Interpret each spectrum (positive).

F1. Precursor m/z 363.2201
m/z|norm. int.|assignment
52.023|0.03|
55.018|0.10|C3H3O+
57.070|0.44|C4H9+
71.086|0.40|C5H11+
73.029|0.83|C3H5O2+
85.101|0.28|C6H13+
90.977|0.15|
105.001|1.00|C3H5O2S+
113.133|0.03|
142.051|0.03|
158.964|0.10|
177.022|0.14|C6H9O4S+
185.196|0.04|
289.795|0.04|
Result: Ion formula probably C18H35O5S+. tR 6.5 min.
Chance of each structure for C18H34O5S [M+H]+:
CCCCCCCCCCCCOC(=O)CCS(=O)CCC(=O)O (in silico), p=0.17
other, p=0.83

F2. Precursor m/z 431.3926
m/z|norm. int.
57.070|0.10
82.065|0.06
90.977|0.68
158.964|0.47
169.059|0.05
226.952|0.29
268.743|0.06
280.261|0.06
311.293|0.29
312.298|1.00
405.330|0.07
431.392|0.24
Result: Ion formula probably C25H52NO4+. The selected precursor is its M+1 isotope peak. tR 7.6 min.

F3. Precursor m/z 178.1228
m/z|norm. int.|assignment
56.022|0.04|
58.066|0.21|C3H8N+
83.924|0.06|
88.022|0.06|
90.995|0.05|
91.054|0.13|C7H7+ (loss of C4H9NO)
113.964|0.06|
119.049|0.58|C8H7O+ (loss of C3H9N)
128.950|0.07|
146.962|0.06|
178.122|1.00|precursor
Result: Composition C11H16NO+; not identified further. A better scan would help confirm this. tR 7.0 min.
Chance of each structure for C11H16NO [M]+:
(2-formylphenyl)methyl-trimethylazanium, C[N+](C)(C)Cc1ccccc1C=O, p=0.25
trimethyl(phenacyl)azanium, C[N+](C)(C)CC(=O)c1ccccc1, p=0.15
(3-formylphenyl)methyl-trimethylazanium, C[N+](C)(C)Cc1cccc(C=O)c1, p=0.09
(4-formylphenyl)methyl-trimethylazanium, C[N+](C)(C)Cc1ccc(C=O)cc1, p=0.06
other, p=0.45

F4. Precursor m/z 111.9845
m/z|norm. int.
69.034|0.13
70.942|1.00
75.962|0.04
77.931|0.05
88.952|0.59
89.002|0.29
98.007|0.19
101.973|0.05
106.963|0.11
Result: Reads as inorganic or metal-containing ion. tR 5.5 min.

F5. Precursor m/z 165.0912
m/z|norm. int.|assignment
67.054|0.05|C5H7+ (loss of C5H6O2)
72.938|0.08|
73.013|0.06|
83.061|0.11|
85.934|0.06|
91.054|0.15|C7H7+ (loss of C3H6O2)
97.041|0.07|
98.970|0.06|
107.049|0.09|C7H7O+ (loss of C3H6O)
107.060|0.18|
109.102|0.11|C8H13+ (loss of C2O2)
113.964|0.16|
115.963|0.06|
117.070|0.08|C9H9+ (loss of CH4O2)
119.085|0.64|C9H11+ (loss of CH2O2)
124.087|0.09|
125.060|0.13|C7H9O2+ (loss of C3H4)
137.060|1.00|C8H9O2+ (loss of C2H4)
137.096|0.47|C9H13O+ (loss of CO)
142.026|0.10|
142.966|0.07|
147.081|0.50|C10H11O+ (loss of H2O)
148.087|0.16|
153.898|0.07|
154.865|0.08|
165.091|0.63|precursor
Result: Ion C10H13O2+, likely [M+H]+ of C10H12O2; structure open. tR 6.1 min.
Chance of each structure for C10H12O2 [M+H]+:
Thymoquinone, CC1=CC(=O)C(C(C)C)=CC1=O, p=0.26
3-methyl-6-propan-2-ylcyclohexa-3,5-diene-1,2-dione, CC1=CC=C(C(C)C)C(=O)C1=O, p=0.09
2-methyl-6-propan-2-ylcyclohexa-2,5-diene-1,4-dione, CC1=CC(=O)C=C(C(C)C)C1=O, p=0.07
2-ethylidene-4-propan-2-ylcyclopent-4-ene-1,3-dione, CC=C1C(=O)C=C(C(C)C)C1=O, p=0.05
2,6-dimethyl-2,3-dihydro-1-benzofuran-4-ol, Cc1cc(O)c2c(c1)OC(C)C2, p=0.04
other, p=0.49

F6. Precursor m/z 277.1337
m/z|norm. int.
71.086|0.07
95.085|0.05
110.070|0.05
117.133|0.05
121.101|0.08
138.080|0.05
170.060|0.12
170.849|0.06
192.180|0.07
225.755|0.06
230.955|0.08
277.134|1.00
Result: Ion formula probably C18H17N2O+. tR 5.9 min.

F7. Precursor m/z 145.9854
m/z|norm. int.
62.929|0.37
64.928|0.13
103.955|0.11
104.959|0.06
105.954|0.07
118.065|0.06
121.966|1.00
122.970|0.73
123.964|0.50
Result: Reads as inorganic or metal-containing ion. tR 8.1 min.

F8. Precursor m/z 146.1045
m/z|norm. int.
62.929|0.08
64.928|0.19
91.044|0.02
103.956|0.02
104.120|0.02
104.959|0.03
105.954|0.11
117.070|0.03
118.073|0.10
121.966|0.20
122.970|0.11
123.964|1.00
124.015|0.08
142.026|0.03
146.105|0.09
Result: Ion formula probably C11H13+. The selected precursor is its M+1 isotope peak. tR 7.4 min.

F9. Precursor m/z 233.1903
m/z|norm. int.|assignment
57.070|0.12|C4H9+
106.120|0.05|
133.065|0.12|C9H9O+
217.159|0.11|C15H21O+ (loss of CH4)
233.190|1.00|precursor
Result: Ion C16H25O+, likely [M+H]+ of C16H24O; structure open. tR 6.9 min.

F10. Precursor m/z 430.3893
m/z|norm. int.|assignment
57.070|0.05|C4H9+
58.001|0.01|
66.088|0.01|
69.070|0.01|
71.086|0.02|
81.070|0.01|
85.101|0.02|
90.977|0.16|
158.964|0.13|
226.952|0.11|
311.294|1.00|C20H39O2+
430.390|0.16|precursor
Result: Tentatively bis(2-hydroxyethyl)-methyl-(2-octadecanoyloxyethyl)azanium, CCCCCCCCCCCCCCCCCC(=O)OCC[N+](C)(CCO)CCO or a related isomer (C25H52NO4, [M]+). A better scan would help confirm this. tR 7.5 min.
Chance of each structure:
bis(2-hydroxyethyl)-methyl-(2-octadecanoyloxyethyl)azanium, CCCCCCCCCCCCCCCCCC(=O)OCC[N+](C)(CCO)CCO as [M]+, p=0.56
2-(2-prop-2-enoxyethoxy)ethyl octadecanoate, C=CCOCCOCCOC(=O)CCCCCCCCCCCCCCCCC as [M+NH4]+, p=0.03
2-[2-[2-(methylamino)ethoxy]ethoxy]ethyl octadecanoate, CCCCCCCCCCCCCCCCCC(=O)OCCOCCOCCNC as [M+H]+, p=0.03
other, p=0.38

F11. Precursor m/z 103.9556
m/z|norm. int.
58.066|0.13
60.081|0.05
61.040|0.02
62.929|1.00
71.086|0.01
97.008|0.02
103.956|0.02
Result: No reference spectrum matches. No formula scored well. tR 7.8 min.

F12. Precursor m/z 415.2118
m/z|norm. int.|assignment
64.978|0.13|
90.976|0.10|
113.005|0.06|
119.086|1.00|C9H11+
170.145|0.06|
Result: Ion formula probably C24H31O6+. tR 7.2 min.
Chance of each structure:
Schizandrin, COc1cc2c(c(OC)c1OC)-c1c(cc(OC)c(OC)c1OC)CC(C)(O)C(C)C2 as [M+H-H2O]+, p=0.30
Dimethyldibenzylidene sorbitol, Cc1ccc(C2OC3COC(c4ccc(C)c(C)c4)OC3C(C(O)CO)O2)cc1C as [M+H]+, p=0.11
CCc1ccc(C2OC3COC(c4ccc(CC)cc4)OC3C(C(O)CO)O2)cc1 as [M+H]+, p=0.04
other, p=0.55

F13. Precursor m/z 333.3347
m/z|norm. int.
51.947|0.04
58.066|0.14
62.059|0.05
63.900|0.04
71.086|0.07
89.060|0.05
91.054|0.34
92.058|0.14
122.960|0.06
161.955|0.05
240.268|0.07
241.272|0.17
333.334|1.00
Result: [M]+ of C23H42N; probably Benzyl-dimethyl-tetradecylammonium, CCCCCCCCCCCCCC[N+](C)(C)Cc1ccccc1 or a near isomer. The selected precursor is its M+1 isotope peak. tR 7.1 min.

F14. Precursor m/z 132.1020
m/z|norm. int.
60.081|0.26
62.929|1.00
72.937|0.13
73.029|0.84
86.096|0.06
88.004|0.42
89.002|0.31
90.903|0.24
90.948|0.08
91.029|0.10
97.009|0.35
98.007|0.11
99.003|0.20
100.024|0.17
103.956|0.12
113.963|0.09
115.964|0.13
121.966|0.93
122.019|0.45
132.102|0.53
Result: Composition C6H14NO2+; not identified further. Some main peaks are unassigned, so the spectrum may be mixed. tR 6.7 min.

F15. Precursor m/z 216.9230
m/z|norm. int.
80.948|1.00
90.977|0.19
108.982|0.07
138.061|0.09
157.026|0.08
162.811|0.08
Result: Likely salt cluster ion: C2H2O4ClNa4+. tR 6.5 min.

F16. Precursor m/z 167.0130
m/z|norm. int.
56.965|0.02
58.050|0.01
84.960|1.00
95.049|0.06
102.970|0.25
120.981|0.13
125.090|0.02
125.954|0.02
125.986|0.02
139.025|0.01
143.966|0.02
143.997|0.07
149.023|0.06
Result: Reads as inorganic or metal-containing ion. tR 6.1 min.

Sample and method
Source given for the study: environmental samples
Acquired on: Q Exactive
Sample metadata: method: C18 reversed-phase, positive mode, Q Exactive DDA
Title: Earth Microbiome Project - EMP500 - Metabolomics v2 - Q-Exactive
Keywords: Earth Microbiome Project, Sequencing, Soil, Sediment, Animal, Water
